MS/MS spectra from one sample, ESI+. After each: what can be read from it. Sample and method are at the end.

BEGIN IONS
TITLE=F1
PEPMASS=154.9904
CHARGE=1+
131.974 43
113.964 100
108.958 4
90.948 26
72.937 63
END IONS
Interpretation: Likely inorganic or metal-containing ion. Estimated probability 0.80. Retention 2.8 min.

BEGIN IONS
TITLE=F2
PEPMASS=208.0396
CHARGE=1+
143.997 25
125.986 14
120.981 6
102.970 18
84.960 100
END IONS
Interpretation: Reads as calcium adduct ion (CaC7H10N3O2+). Estimated probability 0.80. Retention 2.8 min.

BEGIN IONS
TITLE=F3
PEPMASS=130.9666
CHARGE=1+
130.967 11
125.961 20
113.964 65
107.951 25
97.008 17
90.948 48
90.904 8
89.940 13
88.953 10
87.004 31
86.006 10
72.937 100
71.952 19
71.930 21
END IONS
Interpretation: Likely inorganic or metal-containing ion. Estimated probability 0.80. Retention 2.9 min.

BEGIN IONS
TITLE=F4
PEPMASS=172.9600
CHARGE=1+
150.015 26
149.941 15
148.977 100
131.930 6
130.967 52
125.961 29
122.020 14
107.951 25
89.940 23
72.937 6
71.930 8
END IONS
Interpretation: Likely inorganic or metal-containing ion. Estimated probability 0.80. Retention 2.9 min.

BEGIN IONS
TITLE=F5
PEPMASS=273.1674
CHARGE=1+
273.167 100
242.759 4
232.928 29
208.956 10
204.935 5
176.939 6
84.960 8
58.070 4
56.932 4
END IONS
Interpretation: Likely inorganic or metal-containing ion. This scan alone may not settle the call. Estimated probability 0.78. Retention 2.9 min.

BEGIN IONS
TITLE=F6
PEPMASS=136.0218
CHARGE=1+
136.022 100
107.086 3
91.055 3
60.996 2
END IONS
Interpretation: Ion formula probably C7H6NS+. Retention 3.0 min.

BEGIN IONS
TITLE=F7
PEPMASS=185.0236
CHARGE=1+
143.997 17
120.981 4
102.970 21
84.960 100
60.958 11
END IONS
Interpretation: Likely inorganic or metal-containing ion. Estimated probability 0.80. Retention 3.0 min.

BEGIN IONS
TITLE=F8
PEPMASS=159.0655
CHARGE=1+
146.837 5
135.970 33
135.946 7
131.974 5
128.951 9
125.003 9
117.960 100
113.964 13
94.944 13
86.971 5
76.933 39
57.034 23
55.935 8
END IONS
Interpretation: Ion formula probably C7H11O4+. This scan alone may not settle the call. Much of the strong signal is not assigned to this ion. Retention 3.1 min.

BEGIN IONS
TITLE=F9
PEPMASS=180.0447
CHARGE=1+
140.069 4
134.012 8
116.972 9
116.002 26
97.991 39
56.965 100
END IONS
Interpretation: Reads as calcium adduct ion (CaC6H10N3O+). Estimated probability 0.94. Retention 3.1 min.

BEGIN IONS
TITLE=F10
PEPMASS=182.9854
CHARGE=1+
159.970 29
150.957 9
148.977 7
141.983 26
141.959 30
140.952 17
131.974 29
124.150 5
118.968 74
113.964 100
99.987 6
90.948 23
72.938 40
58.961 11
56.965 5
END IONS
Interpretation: Likely inorganic or metal-containing ion. Estimated probability 0.80. Retention 3.1 min.

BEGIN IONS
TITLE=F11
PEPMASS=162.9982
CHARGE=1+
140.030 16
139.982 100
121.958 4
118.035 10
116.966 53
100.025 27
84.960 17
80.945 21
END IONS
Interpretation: Likely inorganic or metal-containing ion. Estimated probability 0.80. Retention 3.1 min.

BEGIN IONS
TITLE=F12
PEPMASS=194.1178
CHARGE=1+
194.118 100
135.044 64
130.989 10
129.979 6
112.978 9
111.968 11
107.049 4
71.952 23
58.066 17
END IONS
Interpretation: Likely formula C11H16NO2 ([M]+, ion C11H16NO2+). Estimated probability 0.81. Retention 3.1 min.
Possible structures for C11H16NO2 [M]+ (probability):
- (4-carboxyphenyl)methyl-trimethylazanium, C[N+](C)(C)Cc1ccc(C(=O)O)cc1 (0.48)
- (3-carboxyphenyl)methyl-trimethylazanium, C[N+](C)(C)Cc1cccc(C(=O)O)c1 (0.03)
- none of these (0.49)
Peak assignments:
- m/z 58.066 C3H8N+
- m/z 107.049 C7H7O+ loss of C4H9NO
- m/z 135.044 C8H7O2+ loss of C3H9N
- m/z 194.118 precursor

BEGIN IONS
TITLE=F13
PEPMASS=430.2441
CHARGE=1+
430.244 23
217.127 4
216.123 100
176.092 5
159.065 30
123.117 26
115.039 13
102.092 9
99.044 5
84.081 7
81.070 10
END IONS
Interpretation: Likely COC(=O)CCC(=O)OCCN1C(C)(C)CC(OC(=O)CCC(=O)OC)CC1(C)C (C21H35NO8, [M+H]+). Class: Carboxylic acids and derivatives. Estimated probability 0.78. Retention 3.1 min.
Possible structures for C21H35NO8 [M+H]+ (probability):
- COC(=O)CCC(=O)OCCN1C(C)(C)CC(OC(=O)CCC(=O)OC)CC1(C)C (0.78)
- none of these (0.22)
Peak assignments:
- m/z 81.070 C6H9+
- m/z 84.081 C5H10N+ tetrahydropyridinium (piperidine type)
- m/z 99.044 C5H7O2+
- m/z 102.092 C5H12NO+
- m/z 115.039 C5H7O3+ from *C(=O)CCC(=O)OC
- m/z 123.117 C9H15+
- m/z 159.065 C7H11O4+ from *CCOC(=O)CCC(=O)OC
- m/z 176.092 C7H14NO4+
- m/z 216.123 C10H18NO4+
- m/z 430.244 precursor

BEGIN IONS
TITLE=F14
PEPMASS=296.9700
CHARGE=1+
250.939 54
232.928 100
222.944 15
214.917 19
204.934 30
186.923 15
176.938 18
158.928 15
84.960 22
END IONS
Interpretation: Likely inorganic or metal-containing ion. Estimated probability 0.80. Retention 3.1 min.

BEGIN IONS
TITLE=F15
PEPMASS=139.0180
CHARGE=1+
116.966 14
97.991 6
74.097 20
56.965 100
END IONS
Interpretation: Likely inorganic or metal-containing ion. Estimated probability 0.80. Retention 3.2 min.

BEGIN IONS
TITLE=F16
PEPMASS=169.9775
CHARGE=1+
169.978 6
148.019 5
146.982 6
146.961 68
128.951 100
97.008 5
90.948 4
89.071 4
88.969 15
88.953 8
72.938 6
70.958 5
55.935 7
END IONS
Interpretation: Likely inorganic or metal-containing ion. Estimated probability 0.80. Retention 3.2 min.

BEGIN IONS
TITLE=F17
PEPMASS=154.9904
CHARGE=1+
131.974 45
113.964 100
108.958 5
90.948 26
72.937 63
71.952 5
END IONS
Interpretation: Likely inorganic or metal-containing ion. Estimated probability 0.80. Retention 3.3 min.

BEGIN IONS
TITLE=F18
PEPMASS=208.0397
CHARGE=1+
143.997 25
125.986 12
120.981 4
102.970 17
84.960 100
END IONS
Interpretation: Reads as calcium adduct ion (CaC7H10N3O2+). Estimated probability 0.80. Retention 3.4 min.

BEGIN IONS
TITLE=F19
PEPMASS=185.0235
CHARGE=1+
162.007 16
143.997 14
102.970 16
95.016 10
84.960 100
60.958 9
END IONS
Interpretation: Likely inorganic or metal-containing ion. Estimated probability 0.80. Retention 3.5 min.

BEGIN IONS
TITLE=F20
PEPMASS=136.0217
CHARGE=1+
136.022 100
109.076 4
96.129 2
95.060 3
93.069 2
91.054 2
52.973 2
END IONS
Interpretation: Ion formula probably C7H6NS+. This scan alone may not settle the call. Retention 3.5 min.

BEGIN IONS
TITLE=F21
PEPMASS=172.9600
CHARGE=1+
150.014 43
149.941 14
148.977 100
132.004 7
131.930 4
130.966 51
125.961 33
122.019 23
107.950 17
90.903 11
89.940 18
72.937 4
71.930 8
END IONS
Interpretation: Likely inorganic or metal-containing ion. Estimated probability 0.80. Retention 3.5 min.

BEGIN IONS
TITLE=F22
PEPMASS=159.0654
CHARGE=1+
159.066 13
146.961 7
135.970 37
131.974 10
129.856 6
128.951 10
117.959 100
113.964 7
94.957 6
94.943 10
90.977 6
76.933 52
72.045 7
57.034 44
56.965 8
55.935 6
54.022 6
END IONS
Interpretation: Ion formula probably C7H11O4+. This scan alone may not settle the call. Retention 3.6 min.

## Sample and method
Source given for the study: C57BL/6N
Mass spectrometer: Q Exactive
Preparation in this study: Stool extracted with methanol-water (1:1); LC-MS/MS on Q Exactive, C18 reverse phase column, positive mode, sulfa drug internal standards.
Time: pre sleep deprivation
Extract: methanol-water (1:1)
Latitude and longitude as deposited: 42.06 N, 87.67 W
Method: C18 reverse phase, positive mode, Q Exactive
Dataset: ONR Primary - Stool
Repository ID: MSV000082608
